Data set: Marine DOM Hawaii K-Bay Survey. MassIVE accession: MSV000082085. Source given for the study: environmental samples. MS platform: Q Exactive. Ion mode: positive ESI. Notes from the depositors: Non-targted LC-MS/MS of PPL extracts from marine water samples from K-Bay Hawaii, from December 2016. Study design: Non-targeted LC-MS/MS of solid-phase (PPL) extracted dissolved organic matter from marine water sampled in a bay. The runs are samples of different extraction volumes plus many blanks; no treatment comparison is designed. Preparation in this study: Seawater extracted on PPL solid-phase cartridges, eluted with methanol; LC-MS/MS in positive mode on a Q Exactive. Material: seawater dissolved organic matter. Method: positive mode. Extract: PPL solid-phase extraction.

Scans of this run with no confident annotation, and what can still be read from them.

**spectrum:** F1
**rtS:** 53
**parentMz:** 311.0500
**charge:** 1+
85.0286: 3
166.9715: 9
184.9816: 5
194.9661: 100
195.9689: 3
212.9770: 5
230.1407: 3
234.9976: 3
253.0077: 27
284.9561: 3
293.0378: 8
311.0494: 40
Formula candidates: C8H17NaO9P+ 0.52; C15H16ClO3S+ 0.09. The first would be C8H17O9P as [M+Na]+. Under C8H17NaO9P+: main product ions: 253.0077 C5H11NaO8P+, 212.9770 C2H7NaO8P+, 194.9661 C2H5NaO7P+, 184.9816 CH7NaO7P+, 166.9715 CH5NaO6P+.

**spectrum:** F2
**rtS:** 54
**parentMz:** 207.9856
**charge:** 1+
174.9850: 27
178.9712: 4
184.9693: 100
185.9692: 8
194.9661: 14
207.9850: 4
Likely inorganic or metal-containing ion. Confidence 0.80.

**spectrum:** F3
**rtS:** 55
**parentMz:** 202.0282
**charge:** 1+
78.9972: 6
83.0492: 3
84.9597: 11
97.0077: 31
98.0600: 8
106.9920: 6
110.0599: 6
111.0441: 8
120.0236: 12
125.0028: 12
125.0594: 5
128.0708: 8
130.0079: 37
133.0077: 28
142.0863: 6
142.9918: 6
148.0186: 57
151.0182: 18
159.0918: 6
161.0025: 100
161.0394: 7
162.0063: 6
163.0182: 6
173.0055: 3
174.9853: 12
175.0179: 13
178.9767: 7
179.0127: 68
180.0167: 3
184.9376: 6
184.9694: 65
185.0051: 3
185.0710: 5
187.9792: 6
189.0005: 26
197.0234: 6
Mass differences fit HCN to 175.0179. By mass alone: 111.0441 C6H7O2+, 110.0599 C6H8NO+, 98.0600 C5H8NO+.

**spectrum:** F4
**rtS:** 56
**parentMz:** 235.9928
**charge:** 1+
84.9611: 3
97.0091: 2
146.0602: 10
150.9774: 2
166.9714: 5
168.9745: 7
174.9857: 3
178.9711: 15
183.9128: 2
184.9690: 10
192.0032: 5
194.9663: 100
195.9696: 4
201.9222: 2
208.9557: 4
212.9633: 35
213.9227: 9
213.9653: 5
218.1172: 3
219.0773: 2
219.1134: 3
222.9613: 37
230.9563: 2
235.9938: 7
Likely inorganic or metal-containing ion. Confidence 0.80.

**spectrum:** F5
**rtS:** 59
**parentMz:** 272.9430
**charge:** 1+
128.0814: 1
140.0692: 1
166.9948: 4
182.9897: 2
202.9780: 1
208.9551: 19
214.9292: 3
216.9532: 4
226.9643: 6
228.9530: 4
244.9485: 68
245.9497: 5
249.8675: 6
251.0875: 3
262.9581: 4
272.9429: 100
Likely inorganic or metal-containing ion. Confidence 0.80.

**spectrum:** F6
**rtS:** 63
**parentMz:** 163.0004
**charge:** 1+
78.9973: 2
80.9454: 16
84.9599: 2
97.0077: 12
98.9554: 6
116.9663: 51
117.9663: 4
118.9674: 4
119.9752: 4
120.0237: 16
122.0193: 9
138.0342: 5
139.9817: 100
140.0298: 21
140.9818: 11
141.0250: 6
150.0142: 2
Likely inorganic or metal-containing ion. Confidence 0.80.

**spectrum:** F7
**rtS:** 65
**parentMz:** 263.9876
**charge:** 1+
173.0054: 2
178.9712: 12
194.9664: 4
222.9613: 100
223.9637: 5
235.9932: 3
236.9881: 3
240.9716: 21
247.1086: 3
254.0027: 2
Likely inorganic or metal-containing ion. Confidence 0.80.

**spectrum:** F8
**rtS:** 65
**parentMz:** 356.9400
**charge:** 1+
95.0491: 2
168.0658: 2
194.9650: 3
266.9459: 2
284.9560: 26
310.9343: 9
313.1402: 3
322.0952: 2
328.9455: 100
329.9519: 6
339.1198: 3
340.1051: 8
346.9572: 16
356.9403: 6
Likely inorganic or metal-containing ion. Confidence 0.80.

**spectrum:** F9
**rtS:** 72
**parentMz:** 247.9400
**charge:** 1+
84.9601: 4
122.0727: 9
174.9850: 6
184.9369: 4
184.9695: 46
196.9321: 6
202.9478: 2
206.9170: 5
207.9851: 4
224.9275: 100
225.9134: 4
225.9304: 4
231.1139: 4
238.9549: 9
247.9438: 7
Likely inorganic or metal-containing ion. Confidence 0.80.

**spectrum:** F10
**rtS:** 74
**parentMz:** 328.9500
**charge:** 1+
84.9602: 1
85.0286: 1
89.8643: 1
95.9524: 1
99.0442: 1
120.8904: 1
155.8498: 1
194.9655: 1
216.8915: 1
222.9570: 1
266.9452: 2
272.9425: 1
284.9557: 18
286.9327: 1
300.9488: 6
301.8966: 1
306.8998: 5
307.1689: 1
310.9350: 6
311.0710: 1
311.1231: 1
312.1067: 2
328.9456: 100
Likely inorganic or metal-containing ion. Confidence 0.80.

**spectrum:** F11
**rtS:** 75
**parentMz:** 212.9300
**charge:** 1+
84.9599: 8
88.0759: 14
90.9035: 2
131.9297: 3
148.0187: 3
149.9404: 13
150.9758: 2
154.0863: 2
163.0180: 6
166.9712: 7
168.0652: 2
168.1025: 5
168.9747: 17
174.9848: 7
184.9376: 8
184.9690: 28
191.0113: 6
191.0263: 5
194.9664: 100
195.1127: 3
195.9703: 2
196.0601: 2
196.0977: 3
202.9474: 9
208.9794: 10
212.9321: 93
Likely inorganic or metal-containing ion. Confidence 0.80.

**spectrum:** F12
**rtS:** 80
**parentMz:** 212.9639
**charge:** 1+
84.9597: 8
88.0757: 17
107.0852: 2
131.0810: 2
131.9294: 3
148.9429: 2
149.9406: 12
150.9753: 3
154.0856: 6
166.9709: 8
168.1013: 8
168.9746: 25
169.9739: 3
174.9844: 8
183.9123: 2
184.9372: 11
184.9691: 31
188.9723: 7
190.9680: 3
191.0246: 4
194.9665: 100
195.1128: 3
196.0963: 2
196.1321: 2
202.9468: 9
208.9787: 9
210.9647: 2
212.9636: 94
Likely inorganic or metal-containing ion. Confidence 0.80.

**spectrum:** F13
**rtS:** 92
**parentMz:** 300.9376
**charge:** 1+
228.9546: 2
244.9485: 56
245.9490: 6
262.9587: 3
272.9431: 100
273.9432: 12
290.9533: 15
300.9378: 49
Likely inorganic or metal-containing ion. Confidence 0.80.

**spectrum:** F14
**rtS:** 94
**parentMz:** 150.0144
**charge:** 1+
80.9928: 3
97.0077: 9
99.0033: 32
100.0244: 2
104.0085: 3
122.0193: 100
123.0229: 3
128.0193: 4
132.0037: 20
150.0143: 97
Mass differences fit H2O to 132.0037, CO to 122.0193.

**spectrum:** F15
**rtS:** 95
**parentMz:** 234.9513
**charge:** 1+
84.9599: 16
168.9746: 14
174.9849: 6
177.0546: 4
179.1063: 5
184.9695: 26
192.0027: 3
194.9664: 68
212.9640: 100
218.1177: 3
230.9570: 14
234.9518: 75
Likely inorganic or metal-containing ion. Confidence 0.80.

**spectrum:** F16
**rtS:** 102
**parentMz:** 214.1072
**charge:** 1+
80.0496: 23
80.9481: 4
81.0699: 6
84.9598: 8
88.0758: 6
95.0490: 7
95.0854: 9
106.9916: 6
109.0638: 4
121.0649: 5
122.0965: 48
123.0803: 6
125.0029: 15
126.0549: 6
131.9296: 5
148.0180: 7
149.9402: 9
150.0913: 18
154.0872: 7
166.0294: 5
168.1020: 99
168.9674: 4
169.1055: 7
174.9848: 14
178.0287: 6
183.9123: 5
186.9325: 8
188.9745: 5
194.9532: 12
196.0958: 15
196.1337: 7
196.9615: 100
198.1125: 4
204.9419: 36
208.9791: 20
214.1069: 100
Composition C10H16NO4+; not identified further.
